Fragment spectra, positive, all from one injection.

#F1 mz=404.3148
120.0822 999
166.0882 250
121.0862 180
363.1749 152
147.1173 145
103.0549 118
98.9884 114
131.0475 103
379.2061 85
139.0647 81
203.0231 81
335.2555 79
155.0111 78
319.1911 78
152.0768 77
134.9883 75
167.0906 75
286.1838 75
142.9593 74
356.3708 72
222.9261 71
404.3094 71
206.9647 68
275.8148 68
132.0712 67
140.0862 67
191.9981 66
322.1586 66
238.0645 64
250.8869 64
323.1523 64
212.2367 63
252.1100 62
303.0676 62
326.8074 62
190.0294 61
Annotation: Assigned ions: 166.0882 C9H12NO2+, 147.1173 C11H15+, 120.0822 C8H10N+. [M+H]+ of C25H41NO3; a weak lead is Phe-C16:0, CCCCCCCCCCCCCCCC(=O)NC(Cc1ccccc1)C(=O)O or something close to it. Class: Carboxylic acids and derivatives. Estimated probability 0.51. RT = 12.3 min.
Ranked candidates for C25H41NO3 [M+H]+: Phe-C16:0, CCCCCCCCCCCCCCCC(=O)NC(Cc1ccccc1)C(=O)O, p=0.51; other, p=0.49

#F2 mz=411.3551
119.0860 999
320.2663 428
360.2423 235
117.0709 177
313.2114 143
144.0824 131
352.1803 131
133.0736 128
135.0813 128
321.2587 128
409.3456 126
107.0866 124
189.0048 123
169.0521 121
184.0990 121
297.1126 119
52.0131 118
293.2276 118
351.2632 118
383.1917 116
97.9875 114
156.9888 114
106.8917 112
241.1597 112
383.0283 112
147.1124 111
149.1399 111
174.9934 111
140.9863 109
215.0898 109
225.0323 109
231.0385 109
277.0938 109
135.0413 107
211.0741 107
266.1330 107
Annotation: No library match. No confident formula. By mass alone: 149.1399 C5H17N4O+, 107.0866 C8H11+. RT = 8.8 min

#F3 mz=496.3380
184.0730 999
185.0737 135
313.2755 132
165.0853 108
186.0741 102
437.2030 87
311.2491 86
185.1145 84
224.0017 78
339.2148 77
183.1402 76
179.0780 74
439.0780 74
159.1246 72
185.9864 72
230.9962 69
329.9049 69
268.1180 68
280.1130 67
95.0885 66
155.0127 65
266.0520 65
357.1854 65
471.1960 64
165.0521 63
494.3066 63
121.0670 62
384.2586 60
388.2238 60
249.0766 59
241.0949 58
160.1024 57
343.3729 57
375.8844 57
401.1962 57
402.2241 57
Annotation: Fragment formulas: 313.2755 C19H37O3+, 186.0741 C8H12NO4+, 184.0730 C5H15NO4P+, 183.1402 C11H19O2+. Tentative composition C24H51NO7P+. Estimated probability 0.83. RT = 9.0 min

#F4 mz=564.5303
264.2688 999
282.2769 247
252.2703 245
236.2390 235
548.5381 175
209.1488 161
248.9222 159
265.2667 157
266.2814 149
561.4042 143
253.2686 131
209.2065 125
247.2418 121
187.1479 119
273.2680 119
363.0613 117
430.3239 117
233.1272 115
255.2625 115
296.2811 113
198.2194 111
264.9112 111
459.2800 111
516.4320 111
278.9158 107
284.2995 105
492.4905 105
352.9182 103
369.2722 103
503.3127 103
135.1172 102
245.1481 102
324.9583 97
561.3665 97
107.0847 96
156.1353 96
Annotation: Peaks explained: 282.2769 C18H36NO+, 266.2814 C18H36N+, 264.2688 C18H34N+, 252.2703 C17H34N+, 247.2418 C18H31+, 236.2390 C16H30N+. Tentative composition C36H70NO3+. RT = 14.1 min

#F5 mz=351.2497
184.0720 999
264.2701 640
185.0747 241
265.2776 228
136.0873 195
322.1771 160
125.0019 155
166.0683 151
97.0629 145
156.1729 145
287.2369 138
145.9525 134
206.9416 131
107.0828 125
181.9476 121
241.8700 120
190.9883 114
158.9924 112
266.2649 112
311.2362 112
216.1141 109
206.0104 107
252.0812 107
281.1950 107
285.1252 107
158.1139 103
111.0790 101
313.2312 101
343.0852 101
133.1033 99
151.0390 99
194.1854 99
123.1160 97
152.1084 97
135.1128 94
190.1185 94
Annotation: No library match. No confident formula. Mass differences fit CH2O2 + H2O to 287.2369. By mass alone: 156.1729 C10H22N+. RT = 12.9 min

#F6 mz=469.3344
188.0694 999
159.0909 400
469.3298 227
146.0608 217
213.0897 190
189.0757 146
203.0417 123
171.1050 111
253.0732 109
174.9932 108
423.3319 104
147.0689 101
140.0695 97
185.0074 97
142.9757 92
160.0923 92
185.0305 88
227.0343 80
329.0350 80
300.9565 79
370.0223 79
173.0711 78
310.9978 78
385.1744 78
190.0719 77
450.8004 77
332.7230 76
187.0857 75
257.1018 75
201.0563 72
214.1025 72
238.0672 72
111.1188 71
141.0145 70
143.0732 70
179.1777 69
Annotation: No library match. No confident formula. Mass differences fit CH2O2 to 423.3319. By mass alone: 111.1188 C8H15+. RT = 12.2 min

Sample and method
Species: Homo sapiens
Acquired on: maXis
Study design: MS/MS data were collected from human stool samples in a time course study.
Method: maXis instrument, MS/MS
Material: stool
Dataset: Human Stool Study from Human Stool
MassIVE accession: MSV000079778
